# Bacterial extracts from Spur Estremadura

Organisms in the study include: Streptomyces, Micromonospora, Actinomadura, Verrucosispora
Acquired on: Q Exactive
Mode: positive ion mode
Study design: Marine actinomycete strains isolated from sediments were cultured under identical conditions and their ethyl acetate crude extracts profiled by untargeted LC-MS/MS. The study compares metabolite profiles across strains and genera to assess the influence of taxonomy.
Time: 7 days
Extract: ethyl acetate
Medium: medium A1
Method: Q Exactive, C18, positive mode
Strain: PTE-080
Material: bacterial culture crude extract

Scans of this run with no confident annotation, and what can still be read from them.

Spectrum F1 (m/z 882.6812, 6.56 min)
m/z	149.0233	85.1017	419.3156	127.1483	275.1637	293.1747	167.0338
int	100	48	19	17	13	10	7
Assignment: Low-mass fragments fit 127.1483 C9H19+, 85.1017 C6H13+. No confident formula. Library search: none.

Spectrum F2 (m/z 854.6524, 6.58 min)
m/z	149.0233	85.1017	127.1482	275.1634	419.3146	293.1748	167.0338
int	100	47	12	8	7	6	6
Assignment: Tentative composition C52H88NO8+. This ion alone may not settle the call. (p = 0.57)

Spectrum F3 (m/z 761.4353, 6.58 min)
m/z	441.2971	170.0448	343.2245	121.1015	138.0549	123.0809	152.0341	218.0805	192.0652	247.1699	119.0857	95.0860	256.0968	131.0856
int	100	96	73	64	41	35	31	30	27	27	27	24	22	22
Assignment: Peaks explained: 441.2971 C23H41N2O6+, 343.2245 C17H31N2O5+, 170.0448 C7H8NO4+. Ion formula C44H61N2O9+; adduct and structure open. (p = 0.94).
Structure candidates for C44H62N2O10 [M+H-H2O]+, most likely first: Factumycin, CC=CC=CC1OC(O)(C(CC)C(=O)NCC=CC=C(C)C(OC)C(C)C(O)C(O)C=CC=CC=CC=C(C)C(=O)c2c(O)ccn(C)c2=O)CC(O)C1(C)C: 0.30 | none of these: 0.70

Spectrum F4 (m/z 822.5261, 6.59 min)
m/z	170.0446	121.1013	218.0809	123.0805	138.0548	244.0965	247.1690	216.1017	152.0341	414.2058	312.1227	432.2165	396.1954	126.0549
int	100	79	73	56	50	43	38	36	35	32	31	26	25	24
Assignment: Low-mass fragments fit 126.0549 C6H8NO2+, 123.0805 C8H11O+, 121.1013 C9H13+. No confident formula. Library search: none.

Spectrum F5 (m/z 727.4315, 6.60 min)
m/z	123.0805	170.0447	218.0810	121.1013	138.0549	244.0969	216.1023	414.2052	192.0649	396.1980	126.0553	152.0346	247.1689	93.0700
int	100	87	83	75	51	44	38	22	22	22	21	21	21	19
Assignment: Tentative composition C44H59N2O7+. This ion alone may not settle the call. (p = 0.77)

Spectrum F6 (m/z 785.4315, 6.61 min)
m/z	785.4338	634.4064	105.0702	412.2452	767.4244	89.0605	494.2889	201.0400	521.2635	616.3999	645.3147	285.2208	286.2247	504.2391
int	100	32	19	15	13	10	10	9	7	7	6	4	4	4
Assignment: Main product ions: 634.4064 C37H57NNaO6+, 105.0702 C8H9+. C44H62N2NaO9+; most likely C44H62N2O9 as [M+Na]+. No structure assigned. (p = 0.89)

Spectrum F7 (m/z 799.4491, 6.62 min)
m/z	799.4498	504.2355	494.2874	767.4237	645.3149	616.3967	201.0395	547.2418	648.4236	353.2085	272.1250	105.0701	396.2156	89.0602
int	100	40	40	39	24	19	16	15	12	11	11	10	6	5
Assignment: Mass differences fit CH4O to 767.4237. Low-mass fragments fit 105.0701 C8H9+, 89.0602 C4H9O2+. No confident formula. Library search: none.

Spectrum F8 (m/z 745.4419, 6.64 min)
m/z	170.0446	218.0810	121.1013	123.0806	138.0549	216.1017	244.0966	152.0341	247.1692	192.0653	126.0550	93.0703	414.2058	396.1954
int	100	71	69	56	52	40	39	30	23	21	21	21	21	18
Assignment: Fragment formulas: 218.0810 C12H12NO3+, 170.0446 C7H8NO4+, 123.0806 C8H11O+, 121.1013 C9H13+. Tentative composition C44H61N2O8+. (p = 0.80)

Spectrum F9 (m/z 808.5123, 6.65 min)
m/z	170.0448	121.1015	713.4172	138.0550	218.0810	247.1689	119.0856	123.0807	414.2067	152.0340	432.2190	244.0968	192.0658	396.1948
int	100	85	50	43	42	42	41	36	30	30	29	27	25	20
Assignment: Low-mass fragments fit 138.0550 C7H8NO2+, 123.0807 C8H11O+, 121.1015 C9H13+, 119.0856 C9H11+. No confident formula. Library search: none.

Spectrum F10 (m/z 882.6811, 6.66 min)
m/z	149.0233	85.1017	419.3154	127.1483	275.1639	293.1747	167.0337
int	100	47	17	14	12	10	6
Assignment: Low-mass fragments fit 127.1483 C9H19+, 85.1017 C6H13+. No confident formula. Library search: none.

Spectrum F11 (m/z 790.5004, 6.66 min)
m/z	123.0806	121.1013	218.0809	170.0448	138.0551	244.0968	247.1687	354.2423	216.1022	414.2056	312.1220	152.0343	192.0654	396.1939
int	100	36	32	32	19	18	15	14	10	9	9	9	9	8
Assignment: Low-mass fragments fit 138.0551 C7H8NO2+, 123.0806 C8H11O+, 121.1013 C9H13+. No confident formula. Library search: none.

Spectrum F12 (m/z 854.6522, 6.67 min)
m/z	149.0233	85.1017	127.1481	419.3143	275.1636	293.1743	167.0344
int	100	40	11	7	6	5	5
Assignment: Tentative composition C52H88NO8+. This ion alone may not settle the call. (p = 0.71)

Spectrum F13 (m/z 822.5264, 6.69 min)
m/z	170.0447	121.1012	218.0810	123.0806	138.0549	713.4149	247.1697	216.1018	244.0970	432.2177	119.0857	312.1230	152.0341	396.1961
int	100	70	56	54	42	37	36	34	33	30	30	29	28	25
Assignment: Low-mass fragments fit 123.0806 C8H11O+, 121.1012 C9H13+, 119.0857 C9H11+. No confident formula. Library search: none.

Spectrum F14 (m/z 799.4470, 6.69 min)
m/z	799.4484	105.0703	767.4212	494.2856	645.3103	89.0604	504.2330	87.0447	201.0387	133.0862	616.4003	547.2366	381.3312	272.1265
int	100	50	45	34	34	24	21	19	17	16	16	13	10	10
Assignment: Mass differences fit CH4O to 767.4212. Low-mass fragments fit 133.0862 C6H13O3+, 105.0703 C8H9+, 89.0604 C4H9O2+, 87.0447 C4H7O2+. Often a marker: 133.0862 (polyethylene glycol unit), 89.0604 (polyethylene glycol unit); isomers are possible. No confident formula. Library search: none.

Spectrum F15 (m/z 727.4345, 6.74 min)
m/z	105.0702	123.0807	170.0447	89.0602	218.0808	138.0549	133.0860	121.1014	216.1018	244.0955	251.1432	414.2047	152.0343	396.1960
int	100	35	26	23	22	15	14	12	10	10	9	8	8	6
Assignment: Tentative composition C44H59N2O7+. This ion alone may not settle the call. (p = 0.69)
